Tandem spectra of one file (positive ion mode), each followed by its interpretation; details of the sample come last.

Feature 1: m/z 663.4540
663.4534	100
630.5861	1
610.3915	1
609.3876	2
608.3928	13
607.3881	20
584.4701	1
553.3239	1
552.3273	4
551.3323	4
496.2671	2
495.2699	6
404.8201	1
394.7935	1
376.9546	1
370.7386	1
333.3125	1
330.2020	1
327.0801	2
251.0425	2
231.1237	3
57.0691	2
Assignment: Ion formula probably C42H64O4P+. Another ion of the same compound would help confirm this. RT 12.3 min.

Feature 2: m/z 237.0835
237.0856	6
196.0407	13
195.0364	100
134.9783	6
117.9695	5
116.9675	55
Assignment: Reads as calcium adduct ion (CaC8H21O3S+). This scan alone may not settle the call. RT 12.3 min.

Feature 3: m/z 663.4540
663.4526	100	C42H64O4P+ (precursor)
647.4554	1
609.3860	1
608.3925	11
607.8564	1
607.4998	1
607.3900	18	C38H56O4P+ (loss of C4H8)
553.3135	1
552.3278	6
551.3288	5	C34H48O4P+
497.2609	1
496.2685	3
495.2638	7	C30H40O4P+
440.2077	1
439.2055	1
414.1962	1
386.1452	1
383.1290	2
327.0741	1
277.2440	1
233.1906	1	C16H25O+
177.1122	2
59.0612	3
Assignment: Tentatively Tris(2,4-di-tert-butylphenyl)phosphate, CC(C)(C)c1ccc(OP(=O)(Oc2ccc(C(C)(C)C)cc2C(C)(C)C)Oc2ccc(C(C)(C)C)cc2C(C)(C)C)c(C(C)(C)C)c1 or a related isomer (C42H63O4P, [M+H]+). RT 12.4 min.
Ranked candidates for C42H63O4P [M+H]+: Tris(2,4-di-tert-butylphenyl)phosphate, CC(C)(C)c1ccc(OP(=O)(Oc2ccc(C(C)(C)C)cc2C(C)(C)C)Oc2ccc(C(C)(C)C)cc2C(C)(C)C)c(C(C)(C)C)c1, p=38%; other, p=62%

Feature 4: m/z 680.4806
665.4619	8
664.4550	24
663.4591	23
609.4011	9
608.3930	47
607.3885	84	C38H56O4P+ (loss of C4H11N)
553.3342	9
552.3311	44
551.3268	100	C34H48O4P+
497.2753	8
496.3144	4
496.2711	26
495.2651	83	C30H40O4P+
440.2023	8
439.2026	15	C26H32O4P+
327.0760	8
87.0432	4
Assignment: Likely Tris(2,4-di-tert-butylphenyl)phosphate, CC(C)(C)c1ccc(OP(=O)(Oc2ccc(C(C)(C)C)cc2C(C)(C)C)Oc2ccc(C(C)(C)C)cc2C(C)(C)C)c(C(C)(C)C)c1 or a close isomer (C42H63O4P, [M+NH4]+). RT 12.4 min.
Ranked candidates for C42H63O4P [M+NH4]+: Tris(2,4-di-tert-butylphenyl)phosphate, CC(C)(C)c1ccc(OP(=O)(Oc2ccc(C(C)(C)C)cc2C(C)(C)C)Oc2ccc(C(C)(C)C)cc2C(C)(C)C)c(C(C)(C)C)c1, p=40%; other, p=60%

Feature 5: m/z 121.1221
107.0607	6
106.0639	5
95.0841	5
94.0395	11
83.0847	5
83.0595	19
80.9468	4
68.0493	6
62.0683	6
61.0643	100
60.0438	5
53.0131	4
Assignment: The ion at 61.0643 would be the monomer if this is a proton-bound dimer. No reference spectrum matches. No formula scored well. Fragments with one fitting formula: 61.0643 C3H9O+. RT 12.4 min.

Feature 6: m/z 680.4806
665.4553	16	C41H64NO4P+•
664.4557	49
663.4531	100	C42H64O4P+ (loss of NH3)
607.3875	8
Assignment: [M+NH4]+ of C42H63O4P, probably Tris(2,4-di-tert-butylphenyl)phosphate, CC(C)(C)c1ccc(OP(=O)(Oc2ccc(C(C)(C)C)cc2C(C)(C)C)Oc2ccc(C(C)(C)C)cc2C(C)(C)C)c(C(C)(C)C)c1. Class: Organic phosphoric acids and derivatives. This scan alone may not settle the call. RT 12.4 min.
Ranked candidates for C42H63O4P [M+NH4]+: Tris(2,4-di-tert-butylphenyl)phosphate, CC(C)(C)c1ccc(OP(=O)(Oc2ccc(C(C)(C)C)cc2C(C)(C)C)Oc2ccc(C(C)(C)C)cc2C(C)(C)C)c(C(C)(C)C)c1, p=75%; other, p=25%

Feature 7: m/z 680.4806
665.4639	7
664.4597	17	C42H65O4P+•
663.4551	28	C42H64O4P+ (loss of NH3)
610.4006	4	C37H57NO4P+ (loss of C5H10)
609.3965	8
608.3956	44
607.3904	85	C38H56O4P+ (loss of C4H11N)
553.3364	11
552.3297	31
551.3274	100	C34H48O4P+
497.2753	7
496.2693	31
495.2658	69	C30H40O4P+
439.2056	5
169.1933	7
Assignment: Likely Tris(2,4-di-tert-butylphenyl)phosphate, CC(C)(C)c1ccc(OP(=O)(Oc2ccc(C(C)(C)C)cc2C(C)(C)C)Oc2ccc(C(C)(C)C)cc2C(C)(C)C)c(C(C)(C)C)c1 or a close isomer (C42H63O4P, [M+NH4]+). RT 12.4 min.
Ranked candidates for C42H63O4P [M+NH4]+: Tris(2,4-di-tert-butylphenyl)phosphate, CC(C)(C)c1ccc(OP(=O)(Oc2ccc(C(C)(C)C)cc2C(C)(C)C)Oc2ccc(C(C)(C)C)cc2C(C)(C)C)c(C(C)(C)C)c1, p=40%; other, p=60%

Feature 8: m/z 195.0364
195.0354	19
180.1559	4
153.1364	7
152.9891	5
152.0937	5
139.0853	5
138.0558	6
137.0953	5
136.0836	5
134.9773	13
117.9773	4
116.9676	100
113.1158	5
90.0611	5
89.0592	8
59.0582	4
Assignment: Likely inorganic or metal-containing ion. This scan alone may not settle the call. RT 12.5 min.

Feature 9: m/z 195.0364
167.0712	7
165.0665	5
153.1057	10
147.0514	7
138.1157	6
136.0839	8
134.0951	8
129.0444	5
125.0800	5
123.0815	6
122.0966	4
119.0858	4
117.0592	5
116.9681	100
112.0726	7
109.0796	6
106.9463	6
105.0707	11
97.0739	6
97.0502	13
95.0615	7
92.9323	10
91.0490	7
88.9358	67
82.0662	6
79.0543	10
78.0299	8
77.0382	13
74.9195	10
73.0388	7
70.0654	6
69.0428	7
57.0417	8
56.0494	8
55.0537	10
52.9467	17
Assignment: Likely inorganic or metal-containing ion. This scan alone may not settle the call. RT 12.5 min.

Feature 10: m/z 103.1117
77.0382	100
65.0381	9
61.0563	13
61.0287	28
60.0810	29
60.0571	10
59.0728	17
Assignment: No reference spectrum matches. No formula scored well. Fragments with one fitting formula: 60.0810 C3H10N+. RT 12.5 min.

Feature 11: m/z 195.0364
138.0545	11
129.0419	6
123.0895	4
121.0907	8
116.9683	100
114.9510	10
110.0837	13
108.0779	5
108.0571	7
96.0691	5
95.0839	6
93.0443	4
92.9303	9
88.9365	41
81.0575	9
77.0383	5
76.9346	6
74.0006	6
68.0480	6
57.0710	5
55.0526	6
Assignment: Likely inorganic or metal-containing ion. This scan alone may not settle the call. RT 12.6 min.

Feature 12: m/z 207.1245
207.1248	70	C10H15N4O+ (precursor)
177.1036	4
167.0979	6
166.1107	14	C9H14N2O+•
166.0971	27	C8H12N3O+ (loss of C2H3N)
165.1132	100	C8H13N4+ (loss of C2H2O)
150.0701	7
149.0744	8
148.0845	5
126.9903	4
125.9858	31
124.0871	10	C6H10N3+ (loss of C4H5NO)
84.9598	26
84.0443	7	C4H6NO+
71.9533	4
Assignment: Ion formula probably C10H15N4O+. This scan alone may not settle the call. RT 12.8 min.

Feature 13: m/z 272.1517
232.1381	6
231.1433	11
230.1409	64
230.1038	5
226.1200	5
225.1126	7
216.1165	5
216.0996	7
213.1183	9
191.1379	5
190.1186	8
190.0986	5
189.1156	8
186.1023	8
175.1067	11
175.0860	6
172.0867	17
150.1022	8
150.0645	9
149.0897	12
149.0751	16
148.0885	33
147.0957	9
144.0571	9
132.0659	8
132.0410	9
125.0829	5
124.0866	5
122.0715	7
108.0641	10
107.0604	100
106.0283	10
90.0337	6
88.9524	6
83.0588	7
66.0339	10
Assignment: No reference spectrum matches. No formula scored well. Precursor loses C2H2O to 230.1409. Fragments with one fitting formula: 172.0867 C10H10N3+, 150.1022 C8H12N3+, 124.0866 C6H10N3+, 122.0715 C6H8N3+, 107.0604 C6H7N2+, 66.0339 C4H4N+. RT 12.8 min.

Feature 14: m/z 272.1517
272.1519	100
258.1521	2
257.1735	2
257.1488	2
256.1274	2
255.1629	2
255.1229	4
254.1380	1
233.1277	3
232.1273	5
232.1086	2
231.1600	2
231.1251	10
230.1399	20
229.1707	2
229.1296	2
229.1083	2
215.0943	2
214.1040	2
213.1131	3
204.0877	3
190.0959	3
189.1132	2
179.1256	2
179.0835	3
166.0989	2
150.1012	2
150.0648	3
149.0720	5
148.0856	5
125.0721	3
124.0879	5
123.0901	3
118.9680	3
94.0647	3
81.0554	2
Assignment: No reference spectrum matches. No formula scored well. Precursor loses C2H2O to 230.1399, C5H8 to 204.0877. Fragments with one fitting formula: 94.0647 C6H8N+. RT 12.8 min.

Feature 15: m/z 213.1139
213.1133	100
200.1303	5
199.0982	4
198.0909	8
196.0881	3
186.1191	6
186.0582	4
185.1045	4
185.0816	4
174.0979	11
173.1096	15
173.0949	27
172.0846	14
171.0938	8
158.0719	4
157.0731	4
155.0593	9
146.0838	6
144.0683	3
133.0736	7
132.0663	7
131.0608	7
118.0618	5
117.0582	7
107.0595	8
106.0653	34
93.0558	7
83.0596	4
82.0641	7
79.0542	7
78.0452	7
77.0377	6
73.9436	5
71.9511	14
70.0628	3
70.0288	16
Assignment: Ion formula probably C12H13N4+. RT 12.8 min.

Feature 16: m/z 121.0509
121.0508	31	C5H5N4+ (precursor)
106.0636	4
95.0597	11
95.0427	15
94.0397	100	C4H4N3+ (loss of HCN)
83.0586	5
82.0534	13
80.0498	16
79.0538	5
77.0381	6
68.0481	4
67.0285	91	C3H3N2+ (loss of C2H2N2)
66.0340	18	C4H4N+ (loss of CHN3)
58.0643	4
55.0530	6
54.0332	11	C3H4N+ (loss of C2HN3)
53.0383	13
53.0101	5
52.0186	13	C3H2N+ (loss of C2H3N3)
Assignment: Tentatively Purine, c1ncc2nc[nH]c2n1 (C5H4N4, [M+H]+). RT 12.8 min.
Ranked candidates for C5H4N4 [M+H]+: Purine, c1ncc2nc[nH]c2n1, p=53%; 2,4,7,8-tetrazabicyclo[4.2.1]nona-1(8),2,4,6(9)-tetraene, C1=NC=Nc2cc1[nH]n2, p=11%; 2-(1H-azirin-2-yl)-1,3,5-triazine, C1=C(c2ncncn2)N1, p=4%; other, p=32%

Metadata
Source: Mus musculus
Run details: material: gastric antrum isolated glands; method: lipidomics CSH positive MS/MS
Project: Metabolomics Workbench ST000354 - GNPS - Metabolite comparison of mouse gastric tissue and glands
Accession: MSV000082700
